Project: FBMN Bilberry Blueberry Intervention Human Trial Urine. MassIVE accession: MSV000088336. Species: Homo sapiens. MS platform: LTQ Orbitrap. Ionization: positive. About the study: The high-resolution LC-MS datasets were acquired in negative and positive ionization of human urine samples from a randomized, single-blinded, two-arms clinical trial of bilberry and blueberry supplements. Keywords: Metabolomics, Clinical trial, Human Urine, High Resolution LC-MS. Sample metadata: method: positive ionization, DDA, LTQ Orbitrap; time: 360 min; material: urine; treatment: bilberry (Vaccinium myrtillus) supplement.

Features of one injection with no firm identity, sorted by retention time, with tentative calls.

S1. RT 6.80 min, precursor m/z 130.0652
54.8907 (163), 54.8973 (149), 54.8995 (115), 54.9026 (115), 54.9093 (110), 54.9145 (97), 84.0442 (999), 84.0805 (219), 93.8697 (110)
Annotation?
Tentative composition C9H8N+. Possibly formed in the source. Much of the strong signal is not assigned to this ion.

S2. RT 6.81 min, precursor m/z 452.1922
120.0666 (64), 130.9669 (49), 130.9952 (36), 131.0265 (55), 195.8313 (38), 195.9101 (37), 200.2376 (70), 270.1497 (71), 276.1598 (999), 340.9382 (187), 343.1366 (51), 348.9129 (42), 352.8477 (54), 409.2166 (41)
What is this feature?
Tentative composition C22H30NO9+. A better scan would help confirm this.

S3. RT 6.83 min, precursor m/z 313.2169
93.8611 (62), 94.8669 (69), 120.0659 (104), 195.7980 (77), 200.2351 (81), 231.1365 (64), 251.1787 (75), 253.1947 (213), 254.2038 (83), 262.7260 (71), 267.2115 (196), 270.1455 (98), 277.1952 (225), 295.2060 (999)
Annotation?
Tentative composition C21H29O2+. Possibly formed in the source. (p = 0.82).
Fragment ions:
- 231.1365 C15H19O2+ loss of C6H10
- 251.1787 C19H23+ loss of C2H6O2
- 253.1947 C19H25+ loss of C2H4O2
- 277.1952 C21H25+ loss of 2 H2O
- 295.2060 C21H27O+ loss of H2O

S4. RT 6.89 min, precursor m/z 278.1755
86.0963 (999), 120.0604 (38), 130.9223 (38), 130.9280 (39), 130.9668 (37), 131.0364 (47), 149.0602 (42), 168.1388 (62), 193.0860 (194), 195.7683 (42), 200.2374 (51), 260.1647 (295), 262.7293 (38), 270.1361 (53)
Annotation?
Ion C16H24NO3+, likely [M+H]+ of C16H23NO3; structure open. A better scan would help confirm this. (p = 0.74).
Fragment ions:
- 86.0963 C5H12N+ loss of C11H12O3
- 149.0602 C9H9O2+ loss of C7H15NO
- 168.1388 C10H18NO+ loss of C6H6O2
- 193.0860 C11H13O3+ loss of C5H11N
- 260.1647 C16H22NO2+ loss of H2O

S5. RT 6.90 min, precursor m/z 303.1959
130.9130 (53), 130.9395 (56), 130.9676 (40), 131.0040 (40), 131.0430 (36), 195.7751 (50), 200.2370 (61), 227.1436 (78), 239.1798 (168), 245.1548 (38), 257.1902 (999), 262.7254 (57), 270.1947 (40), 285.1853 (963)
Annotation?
Tentative composition C19H27O3+. Possibly formed in the source. (p = 0.85).
Fragment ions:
- 239.1798 C18H23+ loss of CH2O2 + H2O
- 257.1902 C18H25O+ loss of CH2O2

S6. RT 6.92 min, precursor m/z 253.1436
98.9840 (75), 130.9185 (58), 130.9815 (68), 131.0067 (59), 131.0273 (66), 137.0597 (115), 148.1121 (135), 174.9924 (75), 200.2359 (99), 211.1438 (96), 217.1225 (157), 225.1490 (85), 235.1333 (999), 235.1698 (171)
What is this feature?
Ion formula C14H21O4+; adduct and structure open. A better scan would help confirm this.

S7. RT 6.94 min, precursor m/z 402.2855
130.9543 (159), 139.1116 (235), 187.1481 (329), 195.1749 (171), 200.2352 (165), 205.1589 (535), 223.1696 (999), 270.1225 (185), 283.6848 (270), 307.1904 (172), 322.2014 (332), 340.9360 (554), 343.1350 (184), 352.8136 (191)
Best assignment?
A weak lead: CAR 14:1;O2, C21H39NO6, [M+H]+. A better scan would help confirm this. (p = 0.53).
Fragment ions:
- 139.1116 C9H15O+
- 187.1481 C14H19+
- 195.1749 C13H23O+
- 205.1589 C14H21O+ loss of C7H19NO5
- 223.1696 C14H23O2+ loss of C7H17NO4
- 307.1904 C18H27O4+ loss of C3H13NO2
- 322.2014 C18H28NO4+ loss of C3H12O2

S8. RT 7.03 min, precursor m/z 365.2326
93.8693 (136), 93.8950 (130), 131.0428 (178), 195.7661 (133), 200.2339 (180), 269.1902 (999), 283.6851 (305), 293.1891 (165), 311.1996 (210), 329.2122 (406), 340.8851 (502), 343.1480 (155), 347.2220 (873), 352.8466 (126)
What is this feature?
[M+H]+ of C21H32O5; a weak lead is Tetrahydrocortisone, CC12CCC(O)CC1CCC1C2C(=O)CC2(C)C1CCC2(O)C(=O)CO or something close to it.

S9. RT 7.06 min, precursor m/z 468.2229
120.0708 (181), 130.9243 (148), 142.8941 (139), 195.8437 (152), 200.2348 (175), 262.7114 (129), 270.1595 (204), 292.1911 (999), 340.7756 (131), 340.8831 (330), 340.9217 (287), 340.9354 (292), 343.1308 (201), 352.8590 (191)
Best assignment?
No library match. Formula: undetermined. Losses from the precursor: C6H8O6 to 292.1911.

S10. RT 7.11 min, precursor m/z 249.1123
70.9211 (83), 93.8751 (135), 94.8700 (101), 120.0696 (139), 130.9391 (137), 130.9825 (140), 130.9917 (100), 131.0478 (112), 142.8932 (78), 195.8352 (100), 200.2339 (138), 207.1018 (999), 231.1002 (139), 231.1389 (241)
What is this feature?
Tentative composition C14H17O4+.

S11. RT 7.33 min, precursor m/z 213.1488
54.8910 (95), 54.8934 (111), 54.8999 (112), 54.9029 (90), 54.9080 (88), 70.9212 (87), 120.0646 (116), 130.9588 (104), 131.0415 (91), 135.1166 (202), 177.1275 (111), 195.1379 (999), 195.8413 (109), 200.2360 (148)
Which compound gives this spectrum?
Tentative composition C12H21O3+. (p = 0.79).
Fragment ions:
- 135.1166 C10H15+ loss of C2H6O3
- 177.1275 C12H17O+ loss of 2 H2O
- 195.1379 C12H19O2+ loss of H2O

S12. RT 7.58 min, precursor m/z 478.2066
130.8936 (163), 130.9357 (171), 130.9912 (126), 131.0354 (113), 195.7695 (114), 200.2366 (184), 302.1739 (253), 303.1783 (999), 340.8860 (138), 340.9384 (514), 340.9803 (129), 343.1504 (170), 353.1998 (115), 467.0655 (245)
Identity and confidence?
Tentative composition C24H32NO9+. Much of the strong signal is not assigned to this ion.

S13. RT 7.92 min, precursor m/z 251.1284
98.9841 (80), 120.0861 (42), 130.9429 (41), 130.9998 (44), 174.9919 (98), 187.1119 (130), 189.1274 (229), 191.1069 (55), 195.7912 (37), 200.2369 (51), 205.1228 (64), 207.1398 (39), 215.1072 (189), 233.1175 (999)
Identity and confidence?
Ion C14H19O4+, likely [M+H]+ of C14H18O4; structure open. (p = 0.88).
Fragment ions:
- 187.1119 C13H15O+ loss of CH2O2 + H2O
- 189.1274 C13H17O+ loss of CH2O3
- 191.1069 C12H15O2+ loss of C2H4O2
- 205.1228 C13H17O2+ loss of CH2O2
- 233.1175 C14H17O3+ loss of H2O

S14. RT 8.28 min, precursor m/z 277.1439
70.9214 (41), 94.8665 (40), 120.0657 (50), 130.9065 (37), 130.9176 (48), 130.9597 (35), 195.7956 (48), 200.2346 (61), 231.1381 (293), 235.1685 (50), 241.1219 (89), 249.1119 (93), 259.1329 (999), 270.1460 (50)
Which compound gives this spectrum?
Tentative composition C16H21O4+. (p = 0.81).
Fragment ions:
- 231.1381 C15H19O2+ loss of CH2O2
- 241.1219 C16H17O2+ loss of 2 H2O
- 249.1119 C14H17O4+ loss of C2H4
- 259.1329 C16H19O3+ loss of H2O

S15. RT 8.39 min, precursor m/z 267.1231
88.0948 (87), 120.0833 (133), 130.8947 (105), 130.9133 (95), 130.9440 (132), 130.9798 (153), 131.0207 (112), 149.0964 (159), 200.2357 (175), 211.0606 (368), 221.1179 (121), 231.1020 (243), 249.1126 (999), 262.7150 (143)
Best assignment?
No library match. Formula: undetermined. Losses from the precursor: H2O to 249.1126, 2 H2O to 231.1020, CH2O2 to 221.1179, C4H8 to 211.0606.

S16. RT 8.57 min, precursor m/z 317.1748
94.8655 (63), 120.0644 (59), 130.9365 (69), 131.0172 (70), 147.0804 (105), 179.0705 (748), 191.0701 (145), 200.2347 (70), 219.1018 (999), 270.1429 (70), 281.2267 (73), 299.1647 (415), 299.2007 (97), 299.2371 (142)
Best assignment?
Ion C19H25O4+, likely [M+H]+ of C19H24O4; structure open. (p = 0.79).
Fragment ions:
- 147.0804 C10H11O+ loss of C9H14O3
- 179.0705 C10H11O3+ loss of C9H14O
- 191.0701 C11H11O3+ loss of C8H14O
- 219.1018 C13H15O3+ loss of C6H10O

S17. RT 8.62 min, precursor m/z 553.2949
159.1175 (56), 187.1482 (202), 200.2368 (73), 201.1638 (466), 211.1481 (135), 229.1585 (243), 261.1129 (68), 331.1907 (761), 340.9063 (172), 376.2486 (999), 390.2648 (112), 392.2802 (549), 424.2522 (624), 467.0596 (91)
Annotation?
Tentative composition C28H45N2O7S+. (p = 0.58).
Fragment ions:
- 187.1482 C14H19+
- 201.1638 C15H21+
- 211.1481 C16H19+
- 229.1585 C16H21O+
- 331.1907 C20H27O4+
- 376.2486 C22H34NO4+ loss of C6H11NO3S
- 390.2648 C26H34N2O+•
- 392.2802 C26H36N2O+•
- 424.2522 C26H36N2OS+•

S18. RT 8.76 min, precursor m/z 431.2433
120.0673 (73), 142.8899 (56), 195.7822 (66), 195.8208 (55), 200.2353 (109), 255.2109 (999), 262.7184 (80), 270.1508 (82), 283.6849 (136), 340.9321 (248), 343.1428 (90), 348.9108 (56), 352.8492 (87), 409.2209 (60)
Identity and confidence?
Tentative composition C25H35O6+. A better scan would help confirm this. (p = 0.85).
Fragment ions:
- 255.2109 C19H27+ loss of C6H8O6

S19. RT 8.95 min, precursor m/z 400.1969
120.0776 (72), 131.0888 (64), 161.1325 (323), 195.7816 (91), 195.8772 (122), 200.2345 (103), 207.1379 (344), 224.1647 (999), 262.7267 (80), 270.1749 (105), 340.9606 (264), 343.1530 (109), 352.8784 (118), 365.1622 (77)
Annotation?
Tentative composition C19H30NO8+. (p = 0.63).
Fragment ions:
- 161.1325 C12H17+
- 207.1379 C13H19O2+ loss of C6H11NO6
- 224.1647 C13H22NO2+ loss of C6H8O6

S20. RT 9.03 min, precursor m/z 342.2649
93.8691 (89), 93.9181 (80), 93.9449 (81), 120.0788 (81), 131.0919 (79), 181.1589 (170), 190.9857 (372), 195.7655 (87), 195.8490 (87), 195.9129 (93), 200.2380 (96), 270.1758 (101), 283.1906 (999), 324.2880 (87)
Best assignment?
Ion formula C19H36NO4+; adduct and structure open. A better scan would help confirm this. (p = 0.95).
Fragment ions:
- 181.1589 C12H21O+ loss of C7H15NO3
- 283.1906 C16H27O4+ loss of C3H9N

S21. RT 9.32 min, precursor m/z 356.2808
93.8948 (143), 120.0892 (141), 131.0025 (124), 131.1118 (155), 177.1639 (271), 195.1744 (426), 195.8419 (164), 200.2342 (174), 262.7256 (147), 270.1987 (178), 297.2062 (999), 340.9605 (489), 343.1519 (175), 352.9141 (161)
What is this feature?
Tentative composition C20H38NO4+. A better scan would help confirm this. Much of the strong signal is not assigned to this ion.

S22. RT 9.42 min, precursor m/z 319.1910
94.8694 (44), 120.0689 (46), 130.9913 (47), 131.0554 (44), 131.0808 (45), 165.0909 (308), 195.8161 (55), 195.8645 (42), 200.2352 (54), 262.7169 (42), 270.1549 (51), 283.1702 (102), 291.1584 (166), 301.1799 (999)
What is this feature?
Tentative composition C19H27O4+. A better scan would help confirm this. (p = 0.88).
Fragment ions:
- 165.0909 C10H13O2+ loss of C9H14O2
- 291.1584 C17H23O4+ loss of C2H4
- 301.1799 C19H25O3+ loss of H2O

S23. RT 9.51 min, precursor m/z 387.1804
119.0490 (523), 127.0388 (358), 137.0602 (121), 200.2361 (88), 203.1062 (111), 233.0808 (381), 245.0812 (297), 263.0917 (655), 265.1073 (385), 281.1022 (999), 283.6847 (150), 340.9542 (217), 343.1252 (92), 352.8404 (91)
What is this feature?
Ion C22H27O6+, likely [M+H]+ of C22H26O6; structure open. (p = 0.72).
Structure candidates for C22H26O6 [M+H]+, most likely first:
- Cc1ccc(C2OC3COC(c4ccc(C)cc4)OC3C(C(O)CO)O2)cc1, p=0.10
- Cc1ccc(COC2OC3COC(c4ccc(C)cc4)OC3C(O)C2O)cc1, p=0.05
- none of these, p=0.85
Fragment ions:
- 119.0490 C8H7O+
- 127.0388 C6H7O3+
- 137.0602 C8H9O2+
- 203.1062 C13H15O2+ loss of C9H12O4
- 233.0808 C13H13O4+ loss of C9H14O2
- 245.0812 C14H13O4+ loss of C8H14O2
- 263.0917 C14H15O5+ loss of C8H12O
- 265.1073 C14H17O5+ loss of C8H10O
- 281.1022 C14H17O6+ loss of C8H10

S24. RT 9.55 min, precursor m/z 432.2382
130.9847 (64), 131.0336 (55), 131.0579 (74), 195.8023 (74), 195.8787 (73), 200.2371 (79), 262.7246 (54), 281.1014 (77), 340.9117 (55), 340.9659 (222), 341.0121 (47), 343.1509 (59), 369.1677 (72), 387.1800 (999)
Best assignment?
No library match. Formula candidates: C24H34NO6+, score 0.42. Losses from the precursor: C2H7N to 387.1800.

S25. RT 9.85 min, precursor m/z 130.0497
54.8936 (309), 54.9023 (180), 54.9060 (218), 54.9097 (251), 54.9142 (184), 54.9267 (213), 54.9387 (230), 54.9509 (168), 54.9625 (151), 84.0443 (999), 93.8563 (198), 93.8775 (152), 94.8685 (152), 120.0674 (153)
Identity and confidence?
Ion formula C5H8NO3+; adduct and structure open. A better scan would help confirm this. Much of the strong signal is not assigned to this ion.

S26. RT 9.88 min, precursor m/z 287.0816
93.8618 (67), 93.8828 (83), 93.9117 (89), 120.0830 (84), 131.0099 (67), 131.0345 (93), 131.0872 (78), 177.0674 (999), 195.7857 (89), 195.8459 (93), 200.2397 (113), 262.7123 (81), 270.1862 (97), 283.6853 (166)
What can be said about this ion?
Tentative composition C9H21O6P2+. A better scan would help confirm this. (p = 0.71).
Structure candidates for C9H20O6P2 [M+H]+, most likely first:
- CCC1(COP(C)(=O)OC)COP(C)(=O)OC1, p=0.29
- none of these, p=0.71
Fragment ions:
- 177.0674 C7H14O3P+ loss of C2H7O3P

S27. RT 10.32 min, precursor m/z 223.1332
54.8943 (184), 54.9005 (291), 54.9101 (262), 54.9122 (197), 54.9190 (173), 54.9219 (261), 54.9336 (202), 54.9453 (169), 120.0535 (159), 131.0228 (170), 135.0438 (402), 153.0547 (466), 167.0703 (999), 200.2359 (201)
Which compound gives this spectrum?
Ion formula C13H19O3+; adduct and structure open. A better scan would help confirm this. Much of the strong signal is not assigned to this ion.

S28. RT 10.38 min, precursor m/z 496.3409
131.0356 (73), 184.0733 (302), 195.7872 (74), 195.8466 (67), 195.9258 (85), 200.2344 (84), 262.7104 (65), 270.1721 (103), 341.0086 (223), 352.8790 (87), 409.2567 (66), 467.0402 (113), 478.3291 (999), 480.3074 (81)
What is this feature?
Ion formula C24H51NO7P+; adduct and structure open. Likely class: Glycerophospholipids. A better scan would help confirm this. (p = 0.92).
Fragment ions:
- 184.0733 C5H15NO4P+
- 478.3291 C24H49NO6P+ loss of H2O
- 480.3074 C23H47NO7P+ loss of CH4

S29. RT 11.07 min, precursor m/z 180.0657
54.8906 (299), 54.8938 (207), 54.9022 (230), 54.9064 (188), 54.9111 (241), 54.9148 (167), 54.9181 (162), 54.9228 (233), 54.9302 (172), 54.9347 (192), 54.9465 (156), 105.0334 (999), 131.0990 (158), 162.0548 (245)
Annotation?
[M+H]+ of C9H9NO3; a weak lead is Hippuric acid, O=C(O)CNC(=O)c1ccccc1 or something close to it. Much of the strong signal is not assigned to this ion.
